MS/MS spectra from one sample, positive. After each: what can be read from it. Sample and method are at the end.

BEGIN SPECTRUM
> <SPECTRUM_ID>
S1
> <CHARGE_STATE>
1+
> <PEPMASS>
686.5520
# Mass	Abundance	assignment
57.0701	105	C4H9+
71.0855	158	C5H11+
74.0963	172
141.0546	79	C7H9O3+
151.0751	299	C9H11O2+
167.0703	73	C9H11O3+
169.0493	488	C8H9O4+
169.0856	128	C9H13O3+
179.0702	81	C10H11O3+
195.0650	375	C10H11O4+
197.0808	285	C10H13O4+
221.0435	83	C11H9O5+
223.0600	307	C11H11O5+
241.0704	999	C11H13O6+
242.0741	64
259.0812	100	C11H15O7+
297.1325	162	C15H21O6+
315.1428	101	C15H23O7+
END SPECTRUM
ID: Ion formula probably C39H76NO8+. Elutes at 10.9 min.

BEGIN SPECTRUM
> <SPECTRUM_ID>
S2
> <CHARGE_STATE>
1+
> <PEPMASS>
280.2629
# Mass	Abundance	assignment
55.0544	222	C4H7+
57.0701	205	C4H9+
67.0542	381	C5H7+
69.0698	548	C5H9+
81.0698	752	C6H9+ (loss of C12H25NO)
83.0854	598	C6H11+ (loss of C12H23NO)
95.0854	907	C7H11+ (loss of C11H23NO)
97.1010	485	C7H13+ (loss of C11H21NO)
109.1010	637	C8H13+ (loss of C10H21NO)
121.1009	259	C9H13+ (loss of C9H21NO)
123.1166	357	C9H15+ (loss of C9H19NO)
133.1010	241	C10H13+ (loss of C8H21NO)
135.1166	249	C10H15+ (loss of C8H19NO)
149.1322	226	C11H17+ (loss of C7H17NO)
161.1321	205
245.2259	695	C18H29+ (loss of H2O + NH3)
263.2365	999	C18H31O+ (loss of NH3)
280.2629	923	C18H34NO+ (precursor)
END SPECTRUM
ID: Tentatively the lipid FA 18:2 amide (C18H33NO, [M+H]+). Elutes at 7.5 min.

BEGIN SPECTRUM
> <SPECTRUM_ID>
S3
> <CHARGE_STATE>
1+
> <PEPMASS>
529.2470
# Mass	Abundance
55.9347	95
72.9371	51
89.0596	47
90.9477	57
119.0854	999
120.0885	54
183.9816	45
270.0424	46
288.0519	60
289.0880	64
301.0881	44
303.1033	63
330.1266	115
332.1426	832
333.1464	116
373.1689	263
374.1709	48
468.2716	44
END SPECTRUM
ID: By mass alone: 119.0854 C9H11+. Formula candidates: C27H37N4O5S+ 0.13. Elutes at 6.5 min.

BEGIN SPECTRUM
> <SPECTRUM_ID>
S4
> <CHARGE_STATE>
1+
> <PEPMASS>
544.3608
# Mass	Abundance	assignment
57.0701	40	C4H9+
81.0698	42	C6H9+
85.0646	58	C5H9O+
91.0541	73	C7H7+
109.0647	35
111.0802	46	C7H11O+
120.0572	71
125.0961	35
127.0752	113	C7H11O2+
133.1010	999	C10H13+
134.1043	37
147.0798	51	C10H11O+
149.0958	55	C10H13O+
153.0907	155	C9H13O2+
171.1014	68	C9H15O3+
213.1478	70	C12H21O3+
227.1276	40	C12H19O4+
231.1584	40	C12H23O4+
END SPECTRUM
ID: Ion formula probably C32H50NO6+. Elutes at 8.7 min.

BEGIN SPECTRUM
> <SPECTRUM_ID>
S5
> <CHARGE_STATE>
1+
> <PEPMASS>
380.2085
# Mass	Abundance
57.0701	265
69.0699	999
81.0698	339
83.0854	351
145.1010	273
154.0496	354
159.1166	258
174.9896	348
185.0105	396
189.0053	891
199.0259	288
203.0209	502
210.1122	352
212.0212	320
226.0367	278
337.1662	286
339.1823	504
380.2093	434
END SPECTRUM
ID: By mass alone: 159.1166 C12H15+, 154.0496 C7H8NO3+, 145.1010 C11H13+, 83.0854 C6H11+, 81.0698 C6H9+, 69.0699 C5H9+, 57.0701 C4H9+. Elutes at 8.5 min.

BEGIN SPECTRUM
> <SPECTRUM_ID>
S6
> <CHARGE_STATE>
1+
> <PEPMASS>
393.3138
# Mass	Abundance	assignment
57.0701	344	C4H9+
69.0699	762	C5H9+
71.0855	261	C5H11+
83.0854	273	C6H11+
89.0596	490
109.1011	189	C8H13+
133.0857	233
149.0230	465
150.0263	272
182.1173	999
195.1224	457
213.1634	282	C16H21+ (loss of C12H20O)
225.1633	245	C17H21+ (loss of C11H20O)
249.1632	268	C19H21+ (loss of C9H20O)
251.1791	195	C19H23+ (loss of C9H18O)
267.1739	218	C19H23O+ (loss of C9H18)
375.3042	462	C28H39+ (loss of H2O)
393.3148	691	C28H41O+ (precursor)
END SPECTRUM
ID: Composition C28H41O+; not identified further. Likely class: Steroids and steroid derivatives. Elutes at 7.6 min.

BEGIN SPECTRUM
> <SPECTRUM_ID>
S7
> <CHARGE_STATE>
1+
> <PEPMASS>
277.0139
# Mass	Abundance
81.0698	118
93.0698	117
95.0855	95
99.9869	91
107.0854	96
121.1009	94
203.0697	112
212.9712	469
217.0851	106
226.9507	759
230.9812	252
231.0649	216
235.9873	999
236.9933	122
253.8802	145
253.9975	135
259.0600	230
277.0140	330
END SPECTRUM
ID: Likely inorganic or metal-containing ion. Elutes at 12.2 min.

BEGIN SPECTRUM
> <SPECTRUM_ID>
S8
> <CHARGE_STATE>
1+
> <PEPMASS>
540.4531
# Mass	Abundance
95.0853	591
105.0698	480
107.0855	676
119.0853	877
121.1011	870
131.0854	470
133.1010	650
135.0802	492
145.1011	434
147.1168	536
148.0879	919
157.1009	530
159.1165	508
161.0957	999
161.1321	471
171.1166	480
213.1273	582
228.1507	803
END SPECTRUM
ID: By mass alone: 171.1166 C13H15+, 161.1321 C12H17+, 159.1165 C12H15+, 157.1009 C12H13+, 147.1168 C11H15+, 145.1011 C11H13+, 135.0802 C9H11O+, 133.1010 C10H13+, 131.0854 C10H11+, 121.1011 C9H13+, 119.0853 C9H11+, 107.0855 C8H11+, 105.0698 C8H9+, 95.0853 C7H11+. Formula candidates: C32H63NO3P+ 0.17. Elutes at 11.0 min.

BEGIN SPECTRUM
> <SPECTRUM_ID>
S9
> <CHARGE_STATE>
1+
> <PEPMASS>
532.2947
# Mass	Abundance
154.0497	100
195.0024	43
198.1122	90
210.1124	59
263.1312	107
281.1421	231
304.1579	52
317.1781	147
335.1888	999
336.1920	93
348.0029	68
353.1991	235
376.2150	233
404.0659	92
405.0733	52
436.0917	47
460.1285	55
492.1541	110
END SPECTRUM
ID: By mass alone: 154.0497 C7H8NO3+. Elutes at 6.4 min.

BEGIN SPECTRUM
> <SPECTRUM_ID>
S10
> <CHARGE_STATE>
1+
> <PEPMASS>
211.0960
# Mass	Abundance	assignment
57.0701	999	C4H9+ (loss of C7H6O4)
70.0651	53
81.0698	31
85.0647	190	C5H9O+ (loss of C6H6O3)
88.0754	41
128.0341	143
140.0340	109
152.0704	30
156.0653	30
170.0811	300
170.0964	265
170.1171	55
171.0663	28
171.0998	53
171.1479	37
172.0965	30
194.0806	46
211.0954	139	C11H15O4+ (precursor)
END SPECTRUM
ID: Ion formula probably C11H15O4+. Elutes at 11.9 min.

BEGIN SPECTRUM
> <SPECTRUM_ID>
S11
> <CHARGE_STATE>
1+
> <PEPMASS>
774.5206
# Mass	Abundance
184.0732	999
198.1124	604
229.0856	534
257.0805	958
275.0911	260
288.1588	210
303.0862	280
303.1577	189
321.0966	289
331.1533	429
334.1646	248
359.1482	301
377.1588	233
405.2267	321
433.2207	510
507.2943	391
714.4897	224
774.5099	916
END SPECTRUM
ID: Unknown. Elutes at 9.6 min.

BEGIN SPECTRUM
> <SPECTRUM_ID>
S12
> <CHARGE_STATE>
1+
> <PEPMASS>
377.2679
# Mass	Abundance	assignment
57.0701	436	C4H9+
69.0699	527	C5H9+
71.0855	329	C5H11+
83.0854	195	C6H11+
85.1011	215	C6H13+
89.0595	722
95.0490	302	C6H7O+
109.1011	319	C8H13+
127.0752	999	C7H11O2+
133.0858	304
147.1166	243	C11H15+
155.0701	571	C8H11O3+
157.1009	303	C12H13+
159.1165	231	C12H15+
187.0963	348	C9H15O4+ (loss of C14H22)
195.1226	347
203.1792	792	C15H23+ (loss of C8H14O4)
359.2576	308	C23H35O3+ (loss of H2O)
END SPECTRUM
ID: C23H37O4+; most likely C23H36O4 as [M+H]+. No structure assigned. Elutes at 7.5 min.

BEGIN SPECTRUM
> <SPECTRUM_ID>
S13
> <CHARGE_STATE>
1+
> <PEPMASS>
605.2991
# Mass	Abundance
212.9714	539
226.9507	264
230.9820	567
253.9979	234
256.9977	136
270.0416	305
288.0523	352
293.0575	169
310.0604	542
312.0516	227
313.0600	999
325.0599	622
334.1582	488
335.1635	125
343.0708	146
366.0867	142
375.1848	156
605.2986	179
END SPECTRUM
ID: Formula candidates: C30H45N4O7S+ 0.08. Elutes at 7.5 min.

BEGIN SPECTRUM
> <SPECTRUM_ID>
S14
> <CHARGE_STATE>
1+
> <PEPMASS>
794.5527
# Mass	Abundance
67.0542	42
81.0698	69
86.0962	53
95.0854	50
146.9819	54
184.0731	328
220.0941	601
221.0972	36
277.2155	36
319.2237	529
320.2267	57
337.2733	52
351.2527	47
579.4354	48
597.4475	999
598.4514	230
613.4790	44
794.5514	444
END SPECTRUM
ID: By mass alone: 95.0854 C7H11+, 86.0962 C5H12N+, 81.0698 C6H9+. Elutes at 8.7 min.

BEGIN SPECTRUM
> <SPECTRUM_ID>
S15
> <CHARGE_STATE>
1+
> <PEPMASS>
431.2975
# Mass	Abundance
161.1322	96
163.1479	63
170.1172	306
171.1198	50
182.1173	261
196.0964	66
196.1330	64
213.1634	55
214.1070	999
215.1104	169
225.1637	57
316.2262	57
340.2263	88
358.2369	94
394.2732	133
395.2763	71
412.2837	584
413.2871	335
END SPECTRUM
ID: Tentatively CCC(C)c1c(O)c(C(=O)C2C3C(C)CC(C)CC3C=CC2C2(C)OC2C)c(O)n1C (C26H39NO4, [M+H]+). What was isolated is the M+1 isotope of that ion. Elutes at 9.8 min.

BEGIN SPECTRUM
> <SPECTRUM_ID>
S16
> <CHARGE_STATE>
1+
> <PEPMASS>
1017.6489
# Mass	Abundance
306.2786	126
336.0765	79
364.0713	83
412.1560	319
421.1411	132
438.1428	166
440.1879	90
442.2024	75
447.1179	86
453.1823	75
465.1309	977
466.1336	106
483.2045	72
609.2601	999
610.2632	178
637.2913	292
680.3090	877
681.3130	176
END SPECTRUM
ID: No confident match or formula. Elutes at 9.2 min.

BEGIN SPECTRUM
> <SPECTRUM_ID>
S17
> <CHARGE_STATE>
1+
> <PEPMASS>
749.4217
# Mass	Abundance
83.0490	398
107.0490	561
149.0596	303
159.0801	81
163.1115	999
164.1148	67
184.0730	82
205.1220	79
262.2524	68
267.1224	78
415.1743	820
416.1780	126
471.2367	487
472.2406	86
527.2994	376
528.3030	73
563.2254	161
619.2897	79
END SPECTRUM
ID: By mass alone: 163.1115 C11H15O+, 107.0490 C7H7O+, 83.0490 C5H7O+. Formula candidates: C39H61N2O12+ 0.39. Elutes at 9.6 min.

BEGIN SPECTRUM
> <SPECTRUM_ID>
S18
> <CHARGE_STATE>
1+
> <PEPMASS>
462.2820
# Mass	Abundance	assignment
57.0701	28	C4H9+
69.0698	51	C5H9+
71.0855	31	C5H11+
81.0699	23	C6H9+
95.0854	36	C7H11+
149.0597	27	C9H9O2+
162.1263	22
163.0384	39	C9H7O3+
163.1118	21	C11H15O+
181.1220	156	C11H17O2+
208.1329	235	C12H18NO2+
209.1361	23
213.1115	60	C11H17O4+
226.1432	87	C12H20NO3+
290.1359	54	C14H21NNaO4+ (loss of C10H20O2)
350.1564	82	C16H25NNaO6+ (loss of C8H16)
402.2609	107	C22H37NNaO4+ (loss of C2H4O2)
462.2815	999	C24H41NNaO6+ (precursor)
END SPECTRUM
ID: C24H41NNaO6+; most likely C24H41NO6 as [M+Na]+. No structure assigned. Elutes at 7.4 min.

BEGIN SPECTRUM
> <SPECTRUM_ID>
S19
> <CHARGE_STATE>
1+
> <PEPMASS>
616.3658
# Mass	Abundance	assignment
67.0541	26	C5H7+
71.0855	9	C5H11+
81.0700	36	C6H9+
83.0854	10	C6H11+
93.0698	11	C7H9+
95.0854	59	C7H11+
107.0855	12	C8H11+
109.1009	30	C8H13+
119.0852	7	C9H11+
121.1007	30	C9H13+
123.0439	9	C7H7O2+
133.1010	9	C10H13+
135.1168	26	C10H15+
252.2719	8
287.7121	7
310.1739	10	C13H25N3NaO4+
588.3749	13
616.3665	999	C30H51N5NaO7+ (precursor)
END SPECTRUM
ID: C30H51N5NaO7+; most likely C30H51N5O7 as [M+Na]+. No structure assigned. Likely class: Peptidomimetics. This ion alone may not settle the call. Elutes at 11.7 min.

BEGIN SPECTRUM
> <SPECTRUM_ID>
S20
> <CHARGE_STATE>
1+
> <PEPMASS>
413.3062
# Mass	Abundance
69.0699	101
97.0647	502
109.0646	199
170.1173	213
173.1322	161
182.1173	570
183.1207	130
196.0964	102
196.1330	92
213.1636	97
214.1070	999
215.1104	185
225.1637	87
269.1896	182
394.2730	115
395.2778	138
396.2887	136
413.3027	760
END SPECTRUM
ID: Ion formula probably C27H41O3+. Much of the strong signal is not assigned to this ion. Elutes at 8.4 min.

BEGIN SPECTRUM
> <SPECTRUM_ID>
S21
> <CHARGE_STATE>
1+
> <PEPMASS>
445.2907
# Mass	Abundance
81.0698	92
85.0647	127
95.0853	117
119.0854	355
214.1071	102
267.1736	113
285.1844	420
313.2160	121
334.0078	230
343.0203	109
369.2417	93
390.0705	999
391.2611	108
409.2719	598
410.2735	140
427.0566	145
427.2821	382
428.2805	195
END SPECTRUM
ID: Ion formula probably C25H42NaO5+. This ion alone may not settle the call. Elutes at 6.3 min.

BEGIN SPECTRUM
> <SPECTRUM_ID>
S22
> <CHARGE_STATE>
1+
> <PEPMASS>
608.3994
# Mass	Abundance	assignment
58.0653	171	C3H8N+
100.1119	133	C6H14N+
114.0547	381	C5H8NO2+
157.0968	301	C7H13N2O2+
175.1074	107	C7H15N2O3+
194.1172	798	C11H16NO2+
270.0416	141
271.1649	120	C13H23N2O4+
288.0520	129
313.0599	118
340.2232	123	C17H30N3O4+
412.1557	567
421.1408	156
453.1834	146
453.3059	617	C23H41N4O5+ (loss of C8H13NO2)
465.1306	999
481.3008	555	C24H41N4O6+ (loss of C7H13NO)
608.4003	398	C31H54N5O7+ (precursor)
END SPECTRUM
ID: C31H54N5O7+; most likely C31H53N5O7 as [M+H]+. No structure assigned. Elutes at 8.0 min.
Possible structures for C31H53N5O7 [M+H]+ (probability): 10% CCC(C)C1NC(=O)C2CCCN2C(=O)C(C(C)CC)OC(=O)CCNC(=O)C(C)N(C)C(=O)C(C(C)CC)N(C)C1=O; 5% CCC(C)C1N=C(O)C2CCCN2C(=O)C(CC(C)C)OC(=O)CCN=C(O)C(C)N(C)C(=O)C(C(C)CC)N(C)C1=O; 85% other

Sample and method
Organism or sample type: Alternaria
Mass spectrometer: Q Exactive
Material: fungal culture extract
Extract: ethyl acetate
Method: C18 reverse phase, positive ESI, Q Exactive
Time: 3 weeks
Title: Chemical and Genetic Fungal Diversity
